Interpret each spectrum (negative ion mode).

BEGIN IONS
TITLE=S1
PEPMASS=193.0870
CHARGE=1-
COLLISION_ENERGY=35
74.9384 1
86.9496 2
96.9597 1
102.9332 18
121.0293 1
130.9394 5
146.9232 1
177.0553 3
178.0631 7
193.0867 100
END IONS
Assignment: Ion formula probably C11H13O3-. Observed at 9.3 min.

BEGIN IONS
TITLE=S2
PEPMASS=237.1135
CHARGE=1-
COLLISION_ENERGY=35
59.0135 80 C2H3O2-
66.0682 19
79.9572 30
110.9916 13
149.8242 16
165.0918 26 C10H13O2-
169.0871 23 C9H13O3-
193.1233 34 C12H17O2-
237.1128 100 C13H17O4- (precursor)
END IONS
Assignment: Ion formula probably C13H17O4-. Confidence 0.74. Observed at 9.2 min.
Possible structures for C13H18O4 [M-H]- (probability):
- CC12CCC3C(C1)C(C(=O)O2)C(=O)OC3(C)C: 0.12
- other: 0.88

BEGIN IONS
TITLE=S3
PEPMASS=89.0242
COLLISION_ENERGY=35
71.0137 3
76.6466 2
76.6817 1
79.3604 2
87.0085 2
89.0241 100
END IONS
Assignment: Likely formula C3H6O3 ([M-H]-, ion C3H5O3-). Observed at 9.2 min.

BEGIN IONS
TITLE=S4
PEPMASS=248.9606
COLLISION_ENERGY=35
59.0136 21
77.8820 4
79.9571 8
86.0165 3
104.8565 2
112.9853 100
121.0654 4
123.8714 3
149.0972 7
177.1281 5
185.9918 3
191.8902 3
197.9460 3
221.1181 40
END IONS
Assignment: Probably not a sample metabolite as such: salt cluster ion, C4H2O6F3Na2-. Confidence 0.97. The spectrum may be mixed. Observed at 9.3 min.

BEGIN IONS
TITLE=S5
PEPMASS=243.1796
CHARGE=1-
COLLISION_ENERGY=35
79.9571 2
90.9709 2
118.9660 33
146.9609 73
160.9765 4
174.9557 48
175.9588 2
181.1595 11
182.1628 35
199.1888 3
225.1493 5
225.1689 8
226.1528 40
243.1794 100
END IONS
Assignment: Composition C13H24NO3-; not identified further. What was isolated is the M+1 isotope of that ion. Observed at 9.3 min.

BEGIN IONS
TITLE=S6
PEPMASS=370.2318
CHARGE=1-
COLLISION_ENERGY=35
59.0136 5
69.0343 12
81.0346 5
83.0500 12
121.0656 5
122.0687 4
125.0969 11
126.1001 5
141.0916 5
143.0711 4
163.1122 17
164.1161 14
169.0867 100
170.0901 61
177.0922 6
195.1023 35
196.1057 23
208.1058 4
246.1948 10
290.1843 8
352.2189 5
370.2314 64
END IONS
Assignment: Tentatively 6-keto-PGF1a, CCCCCC(O)C=CC1C(O)CC(O)C1CC(=O)CCCCC(=O)O or a related isomer (C20H34O6, [M-H]-). Likely class: Fatty Acyls. What was isolated is the M+1 isotope of that ion. Confidence 0.53. Observed at 9.3 min.

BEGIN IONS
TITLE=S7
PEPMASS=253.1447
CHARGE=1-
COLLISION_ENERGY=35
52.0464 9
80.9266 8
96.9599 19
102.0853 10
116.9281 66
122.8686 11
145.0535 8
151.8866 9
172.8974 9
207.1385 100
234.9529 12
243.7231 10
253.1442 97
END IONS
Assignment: Composition C14H21O4-; not identified further. Observed at 9.2 min.

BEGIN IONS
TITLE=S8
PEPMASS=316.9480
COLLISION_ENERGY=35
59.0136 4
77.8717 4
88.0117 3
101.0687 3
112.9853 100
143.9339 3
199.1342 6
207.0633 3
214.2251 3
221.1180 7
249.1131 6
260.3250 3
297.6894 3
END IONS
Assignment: Likely inorganic or metal-containing ion. This scan alone may not settle the call. Confidence 0.78. Observed at 9.2 min.

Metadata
Species: Homo sapiens
Acquired on: Thermo Fusion Tribrid Orbitrap
Sample: treatment: before FMT-AID; clinical group: ulcerative colitis; material: colon biopsy; factor: Pre-FMT; chromatography: Reversed phase; ACQUITY UPLC CSH C18 (100 x 1 mm, 1.7 um); sample source: Biopsy
Data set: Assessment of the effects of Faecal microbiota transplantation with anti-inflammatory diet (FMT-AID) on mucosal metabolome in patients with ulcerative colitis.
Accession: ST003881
